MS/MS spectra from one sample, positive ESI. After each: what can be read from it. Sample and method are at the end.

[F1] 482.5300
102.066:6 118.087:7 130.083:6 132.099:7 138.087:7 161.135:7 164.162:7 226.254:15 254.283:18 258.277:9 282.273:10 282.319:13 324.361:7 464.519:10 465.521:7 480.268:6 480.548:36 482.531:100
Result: Ion formula C32H68NO+; adduct and structure open. This scan alone may not settle the call. Elutes at 9.5 min.

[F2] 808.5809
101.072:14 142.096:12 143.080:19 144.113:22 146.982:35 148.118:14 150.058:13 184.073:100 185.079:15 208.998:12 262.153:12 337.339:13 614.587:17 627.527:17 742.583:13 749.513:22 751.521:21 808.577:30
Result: Best ion formula, uncertain: C44H84NNaO8P+. Class: Glycerophospholipids. Elutes at 12.2 min.
Annotated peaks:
808.577 = C44H84NNaO8P+ (precursor)
749.513 = C41H75NaO8P+ (C3H9N lost)
208.998 = C7H7NaO4P+
146.982 = C2H5NaO4P+

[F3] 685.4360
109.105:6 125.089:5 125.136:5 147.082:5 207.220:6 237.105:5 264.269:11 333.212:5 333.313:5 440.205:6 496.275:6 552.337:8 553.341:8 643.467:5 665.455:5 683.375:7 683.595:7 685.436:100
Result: Best ion formula, uncertain: C42H63NaO4P+. Another ion of the same compound would help confirm this. Elutes at 12.4 min.

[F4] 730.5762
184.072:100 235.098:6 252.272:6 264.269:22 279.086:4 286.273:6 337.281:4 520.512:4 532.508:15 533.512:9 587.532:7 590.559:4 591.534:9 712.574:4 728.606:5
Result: Best ion formula, uncertain: C41H81NO7P+. Elutes at 11.5 min.

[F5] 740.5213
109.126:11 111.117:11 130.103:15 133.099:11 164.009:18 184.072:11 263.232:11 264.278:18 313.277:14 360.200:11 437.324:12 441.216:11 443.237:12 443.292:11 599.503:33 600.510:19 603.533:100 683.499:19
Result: Best ion formula, uncertain: C41H75NO8P+. Class: Glycerophospholipids. Elutes at 7.9 min.
Annotated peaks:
683.499 = C39H72O7P+ (C2H3NO lost)
603.533 = C39H71O4+ (C2H4NO4P lost)
600.510 = C35H71NO4P+ (C6H4O4 lost)
599.503 = C39H67O4+ (C2H8NO4P lost)
443.292 = C24H44O5P+
313.277 = C22H35N+•
111.117 = C8H15+

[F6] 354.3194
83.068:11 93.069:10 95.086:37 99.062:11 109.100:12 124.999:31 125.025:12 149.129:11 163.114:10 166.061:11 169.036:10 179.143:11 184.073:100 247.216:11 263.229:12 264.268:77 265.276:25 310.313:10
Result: Low-mass fragments fit 149.129 C6H17N2O2+, 95.086 C7H11+. Elutes at 9.6 min.

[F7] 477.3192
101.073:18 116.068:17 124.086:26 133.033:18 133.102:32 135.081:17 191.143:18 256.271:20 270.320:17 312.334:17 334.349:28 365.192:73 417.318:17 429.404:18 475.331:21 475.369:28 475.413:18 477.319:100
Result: Low-mass fragments fit 135.081 C9H11O+, 133.102 C10H13+. Elutes at 9.8 min.

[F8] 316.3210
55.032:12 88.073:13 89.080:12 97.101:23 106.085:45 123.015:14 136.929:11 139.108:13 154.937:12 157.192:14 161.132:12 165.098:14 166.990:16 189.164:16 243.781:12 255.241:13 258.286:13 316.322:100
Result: Best ion formula, uncertain: C19H42NO2+. Much of the strong signal is not assigned to this ion. Elutes at 6.1 min.

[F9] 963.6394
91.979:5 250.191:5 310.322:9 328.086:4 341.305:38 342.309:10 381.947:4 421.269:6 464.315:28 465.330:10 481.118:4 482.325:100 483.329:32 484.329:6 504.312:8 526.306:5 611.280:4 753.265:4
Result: Ion formula C46H97N2O14P2+; adduct and structure open. This scan alone may not settle the call. Elutes at 7.4 min.
Annotated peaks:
504.312 = C32H42NO4+
421.269 = C23H37N2O5+
341.305 = C21H41O3+
328.086 = C14H20NO4P2+

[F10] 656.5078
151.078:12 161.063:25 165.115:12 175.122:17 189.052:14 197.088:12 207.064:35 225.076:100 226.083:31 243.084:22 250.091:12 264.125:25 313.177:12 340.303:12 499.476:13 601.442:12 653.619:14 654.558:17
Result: Best ion formula, uncertain: C37H70NO8+. This scan alone may not settle the call. Elutes at 12.1 min.

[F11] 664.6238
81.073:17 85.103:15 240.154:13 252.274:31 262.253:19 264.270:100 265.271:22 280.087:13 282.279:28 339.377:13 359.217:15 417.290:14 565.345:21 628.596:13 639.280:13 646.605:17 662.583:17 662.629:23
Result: Best ion formula, uncertain: C42H82NO4+. Much of the strong signal is not assigned to this ion. Elutes at 12.9 min.

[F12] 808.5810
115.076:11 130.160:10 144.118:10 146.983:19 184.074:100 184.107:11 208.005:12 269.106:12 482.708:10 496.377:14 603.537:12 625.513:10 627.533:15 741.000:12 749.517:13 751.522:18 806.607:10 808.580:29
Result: Low-mass fragments fit 130.160 C8H20N+, 115.076 C6H11O2+. Elutes at 13.0 min.

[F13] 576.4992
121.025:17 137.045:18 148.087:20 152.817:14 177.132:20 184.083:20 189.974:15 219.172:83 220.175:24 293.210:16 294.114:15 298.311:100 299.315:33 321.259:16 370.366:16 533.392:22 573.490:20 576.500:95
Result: Best ion formula, uncertain: C36H66NO4+. This scan alone may not settle the call. Elutes at 8.9 min.

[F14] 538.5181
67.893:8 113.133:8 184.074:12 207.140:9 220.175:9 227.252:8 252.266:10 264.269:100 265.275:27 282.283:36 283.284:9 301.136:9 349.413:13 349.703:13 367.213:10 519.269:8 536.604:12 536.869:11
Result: A weak lead: Cer 34:1;O2, C34H67NO3, [M+H]+. Elutes at 7.9 min.

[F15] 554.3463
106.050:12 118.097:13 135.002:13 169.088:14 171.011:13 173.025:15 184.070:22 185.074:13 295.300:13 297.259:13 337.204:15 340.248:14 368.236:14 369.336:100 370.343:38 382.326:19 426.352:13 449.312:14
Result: A weak lead: LPS 20:0, C26H52NO9P, [M+H]+. Elutes at 8.2 min.

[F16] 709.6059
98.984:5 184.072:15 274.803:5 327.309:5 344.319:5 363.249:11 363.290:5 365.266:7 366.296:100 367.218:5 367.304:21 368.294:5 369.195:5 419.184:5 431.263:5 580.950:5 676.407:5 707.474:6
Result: Best ion formula, uncertain: C40H82N2NaO6+. Another ion of the same compound would help confirm this. Elutes at 7.7 min.

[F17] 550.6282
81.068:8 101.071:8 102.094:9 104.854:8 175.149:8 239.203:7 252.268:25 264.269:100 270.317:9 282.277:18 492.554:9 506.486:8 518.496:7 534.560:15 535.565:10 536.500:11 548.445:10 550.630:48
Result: Best ion formula, uncertain: C38H80N+. Elutes at 12.4 min.

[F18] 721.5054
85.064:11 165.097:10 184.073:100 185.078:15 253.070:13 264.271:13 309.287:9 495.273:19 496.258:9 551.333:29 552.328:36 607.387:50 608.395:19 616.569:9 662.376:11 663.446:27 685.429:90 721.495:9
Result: Best ion formula, uncertain: C44H70N2O4P+. Another ion of the same compound would help confirm this. Elutes at 11.7 min.

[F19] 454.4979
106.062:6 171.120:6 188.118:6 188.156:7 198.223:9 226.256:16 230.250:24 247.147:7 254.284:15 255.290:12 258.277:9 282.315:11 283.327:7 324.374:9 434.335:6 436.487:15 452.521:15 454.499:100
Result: Best ion formula, uncertain: C30H64NO+. This scan alone may not settle the call. Elutes at 11.6 min.

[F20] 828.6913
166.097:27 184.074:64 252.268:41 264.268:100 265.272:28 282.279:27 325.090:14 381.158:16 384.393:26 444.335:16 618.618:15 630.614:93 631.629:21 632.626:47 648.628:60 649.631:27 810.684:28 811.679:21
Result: Precursor loses H2O to 810.684, C6H12O6 to 648.628. Low-mass fragments fit 166.097 C8H12N3O+. Elutes at 12.2 min.

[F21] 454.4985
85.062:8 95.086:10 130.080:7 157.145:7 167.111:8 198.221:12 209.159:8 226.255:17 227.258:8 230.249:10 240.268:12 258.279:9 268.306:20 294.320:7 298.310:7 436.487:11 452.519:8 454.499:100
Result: Best ion formula, uncertain: C30H64NO+. Elutes at 9.4 min.

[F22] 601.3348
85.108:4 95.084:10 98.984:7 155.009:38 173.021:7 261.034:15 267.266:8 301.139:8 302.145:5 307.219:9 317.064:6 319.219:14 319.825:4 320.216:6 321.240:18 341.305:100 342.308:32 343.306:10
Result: Probably LPI 18:0, C27H53O12P, as [M+H]+. This scan alone may not settle the call. Elutes at 7.3 min.
Annotated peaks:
341.305 = C21H41O3+
317.064 = C9H18O10P+
173.021 = C3H10O6P+
98.984 = H4O4P+

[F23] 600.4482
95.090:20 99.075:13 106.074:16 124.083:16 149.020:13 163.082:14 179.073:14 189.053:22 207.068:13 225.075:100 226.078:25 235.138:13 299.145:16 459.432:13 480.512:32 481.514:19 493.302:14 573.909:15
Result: Best ion formula, uncertain: C33H62NO8+. This scan alone may not settle the call. Elutes at 10.6 min.

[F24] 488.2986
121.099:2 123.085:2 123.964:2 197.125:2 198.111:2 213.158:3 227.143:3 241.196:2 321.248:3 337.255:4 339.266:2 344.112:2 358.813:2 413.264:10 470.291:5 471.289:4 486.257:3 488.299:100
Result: Likely formula C26H43NO6 ([M+Na]+, ion C26H43NNaO6+). Elutes at 5.1 min.

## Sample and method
Source given for the study: Homo sapiens
MS platform: maXis
Sample: material: fermented food; food sample: FF6
Data set: CF Sputum vs. Food
Tags: sputum
